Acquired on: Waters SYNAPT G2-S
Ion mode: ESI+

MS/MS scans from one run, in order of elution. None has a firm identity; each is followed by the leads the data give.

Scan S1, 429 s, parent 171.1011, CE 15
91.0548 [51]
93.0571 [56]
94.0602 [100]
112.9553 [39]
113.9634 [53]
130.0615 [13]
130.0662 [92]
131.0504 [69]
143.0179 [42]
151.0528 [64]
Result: No confident formula. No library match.

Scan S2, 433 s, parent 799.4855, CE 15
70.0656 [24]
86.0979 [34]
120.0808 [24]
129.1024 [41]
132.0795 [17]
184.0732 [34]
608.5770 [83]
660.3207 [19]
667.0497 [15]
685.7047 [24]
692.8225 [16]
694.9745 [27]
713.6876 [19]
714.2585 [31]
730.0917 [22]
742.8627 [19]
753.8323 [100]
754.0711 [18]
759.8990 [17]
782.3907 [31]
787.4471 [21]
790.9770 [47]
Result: No confident formula. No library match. The spectrum may be mixed.

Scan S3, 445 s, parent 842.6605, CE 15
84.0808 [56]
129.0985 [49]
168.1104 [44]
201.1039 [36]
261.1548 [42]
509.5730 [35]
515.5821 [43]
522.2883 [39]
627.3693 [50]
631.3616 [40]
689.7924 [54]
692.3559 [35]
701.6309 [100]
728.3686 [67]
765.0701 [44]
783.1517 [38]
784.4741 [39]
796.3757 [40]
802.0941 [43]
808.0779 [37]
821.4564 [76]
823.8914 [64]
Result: No confident formula. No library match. The spectrum may be mixed.

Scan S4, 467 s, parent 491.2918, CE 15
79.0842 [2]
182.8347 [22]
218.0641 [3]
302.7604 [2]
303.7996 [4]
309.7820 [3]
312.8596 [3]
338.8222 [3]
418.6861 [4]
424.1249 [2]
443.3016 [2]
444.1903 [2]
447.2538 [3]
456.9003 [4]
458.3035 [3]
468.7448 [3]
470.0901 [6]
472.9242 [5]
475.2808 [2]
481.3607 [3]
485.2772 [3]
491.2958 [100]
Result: Likely multiply charged ion. This ion alone may not settle the call. The spectrum may be mixed.

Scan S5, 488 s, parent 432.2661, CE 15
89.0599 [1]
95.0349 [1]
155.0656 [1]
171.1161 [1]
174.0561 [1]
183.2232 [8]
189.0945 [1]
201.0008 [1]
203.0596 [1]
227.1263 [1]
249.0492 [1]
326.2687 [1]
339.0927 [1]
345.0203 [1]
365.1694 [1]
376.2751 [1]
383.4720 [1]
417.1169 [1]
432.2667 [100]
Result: No confident formula. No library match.

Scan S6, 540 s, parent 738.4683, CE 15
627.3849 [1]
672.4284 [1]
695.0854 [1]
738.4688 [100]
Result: Likely multiply charged ion. This ion alone may not settle the call. The spectrum may be mixed.

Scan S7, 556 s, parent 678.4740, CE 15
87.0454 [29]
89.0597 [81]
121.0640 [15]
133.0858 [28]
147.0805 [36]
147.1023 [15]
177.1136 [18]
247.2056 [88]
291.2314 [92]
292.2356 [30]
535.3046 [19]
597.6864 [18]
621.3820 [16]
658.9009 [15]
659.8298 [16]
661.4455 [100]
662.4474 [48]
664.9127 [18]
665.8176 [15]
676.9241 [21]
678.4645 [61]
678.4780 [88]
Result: No confident formula. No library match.

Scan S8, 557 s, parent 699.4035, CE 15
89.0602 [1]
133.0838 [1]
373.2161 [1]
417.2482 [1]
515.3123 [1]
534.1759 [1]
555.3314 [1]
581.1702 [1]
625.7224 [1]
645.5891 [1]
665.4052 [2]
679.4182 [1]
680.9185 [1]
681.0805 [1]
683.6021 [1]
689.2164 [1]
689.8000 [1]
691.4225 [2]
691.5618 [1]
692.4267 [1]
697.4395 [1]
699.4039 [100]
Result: Best ion formula, uncertain: C35H64KO11+. This ion alone may not settle the call.

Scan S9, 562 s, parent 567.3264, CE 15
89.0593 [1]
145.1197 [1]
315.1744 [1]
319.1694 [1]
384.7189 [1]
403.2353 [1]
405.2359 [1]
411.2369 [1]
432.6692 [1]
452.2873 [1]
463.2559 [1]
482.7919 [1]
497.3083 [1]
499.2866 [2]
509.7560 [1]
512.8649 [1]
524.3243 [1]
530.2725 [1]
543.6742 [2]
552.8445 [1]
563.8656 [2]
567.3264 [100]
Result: The ion is C29H52KO8+. This ion alone may not settle the call.

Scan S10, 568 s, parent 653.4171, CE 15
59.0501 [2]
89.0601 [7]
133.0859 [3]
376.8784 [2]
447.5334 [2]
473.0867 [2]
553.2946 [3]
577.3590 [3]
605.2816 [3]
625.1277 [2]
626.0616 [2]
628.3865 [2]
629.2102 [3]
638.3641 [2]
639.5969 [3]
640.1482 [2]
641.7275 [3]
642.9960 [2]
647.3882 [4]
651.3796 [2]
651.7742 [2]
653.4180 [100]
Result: No confident formula. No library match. The spectrum may be mixed.

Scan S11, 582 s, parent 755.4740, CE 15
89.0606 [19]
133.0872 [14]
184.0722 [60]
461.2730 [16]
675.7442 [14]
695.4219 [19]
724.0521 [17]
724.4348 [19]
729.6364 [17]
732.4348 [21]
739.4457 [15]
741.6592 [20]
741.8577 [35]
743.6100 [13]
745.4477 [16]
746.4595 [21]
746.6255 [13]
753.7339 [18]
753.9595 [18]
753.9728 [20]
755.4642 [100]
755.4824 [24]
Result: Neutral losses: CH5N to 724.4348. No confident formula. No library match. The spectrum may be mixed.

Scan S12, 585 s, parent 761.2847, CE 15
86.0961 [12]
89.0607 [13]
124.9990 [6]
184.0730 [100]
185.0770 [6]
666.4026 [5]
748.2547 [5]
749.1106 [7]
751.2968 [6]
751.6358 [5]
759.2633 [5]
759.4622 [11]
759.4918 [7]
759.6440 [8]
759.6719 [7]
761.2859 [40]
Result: No confident formula. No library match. The spectrum may be mixed.

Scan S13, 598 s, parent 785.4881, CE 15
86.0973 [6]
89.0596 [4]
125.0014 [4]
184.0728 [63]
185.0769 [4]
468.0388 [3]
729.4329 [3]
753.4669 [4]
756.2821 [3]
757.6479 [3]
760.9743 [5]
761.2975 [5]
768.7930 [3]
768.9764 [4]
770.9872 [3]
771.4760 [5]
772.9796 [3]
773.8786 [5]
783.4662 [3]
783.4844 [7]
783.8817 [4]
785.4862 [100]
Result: No confident formula. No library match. The spectrum may be mixed.

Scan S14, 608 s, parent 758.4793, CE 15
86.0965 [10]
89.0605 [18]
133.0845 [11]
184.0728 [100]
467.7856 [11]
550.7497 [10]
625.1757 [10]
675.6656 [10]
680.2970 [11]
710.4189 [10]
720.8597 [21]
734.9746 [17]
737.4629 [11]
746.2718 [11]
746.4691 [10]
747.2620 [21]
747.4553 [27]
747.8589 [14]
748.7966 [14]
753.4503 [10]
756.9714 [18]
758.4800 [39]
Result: No confident formula. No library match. The spectrum may be mixed.

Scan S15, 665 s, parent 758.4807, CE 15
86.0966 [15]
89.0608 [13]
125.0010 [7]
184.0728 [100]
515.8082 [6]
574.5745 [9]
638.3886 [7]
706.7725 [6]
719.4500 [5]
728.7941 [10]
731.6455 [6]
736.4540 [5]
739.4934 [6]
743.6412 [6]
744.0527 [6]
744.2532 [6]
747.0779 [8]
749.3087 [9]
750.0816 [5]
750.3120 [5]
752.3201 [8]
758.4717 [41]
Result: No confident formula. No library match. The spectrum may be mixed.

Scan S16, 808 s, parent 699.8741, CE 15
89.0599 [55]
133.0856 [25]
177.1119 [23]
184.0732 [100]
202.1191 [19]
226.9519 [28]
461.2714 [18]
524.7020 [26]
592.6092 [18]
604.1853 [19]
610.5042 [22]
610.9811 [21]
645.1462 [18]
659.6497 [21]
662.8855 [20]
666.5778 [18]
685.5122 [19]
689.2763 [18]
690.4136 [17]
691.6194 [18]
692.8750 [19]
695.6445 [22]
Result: No confident formula. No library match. The spectrum may be mixed.

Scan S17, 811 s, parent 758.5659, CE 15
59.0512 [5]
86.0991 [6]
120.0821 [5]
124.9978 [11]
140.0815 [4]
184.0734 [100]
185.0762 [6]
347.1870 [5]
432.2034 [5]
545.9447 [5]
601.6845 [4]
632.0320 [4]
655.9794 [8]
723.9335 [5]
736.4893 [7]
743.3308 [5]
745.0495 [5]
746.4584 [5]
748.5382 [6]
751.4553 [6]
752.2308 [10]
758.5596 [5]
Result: Likely formula C42H80NO8P ([M+H]+, ion C42H81NO8P+). Likely class: Glycerophospholipids. The spectrum may be mixed.
Peak assignments: 120.0821 = C8H10N+ | 184.0734 = C5H15NO4P+ | 347.1870 = C20H27O5+

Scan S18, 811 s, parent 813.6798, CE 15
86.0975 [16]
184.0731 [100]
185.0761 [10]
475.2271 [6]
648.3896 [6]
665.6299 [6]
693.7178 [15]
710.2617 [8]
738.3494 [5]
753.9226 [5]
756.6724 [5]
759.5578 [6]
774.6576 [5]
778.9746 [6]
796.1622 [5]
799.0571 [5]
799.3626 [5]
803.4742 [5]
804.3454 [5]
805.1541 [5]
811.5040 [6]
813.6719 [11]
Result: Probably SM 42:2;O2, C47H93N2O6P, as [M+H]+. The spectrum may be mixed.
Peak assignments: 86.0975 = C5H12N+ | 184.0731 = C5H15NO4P+
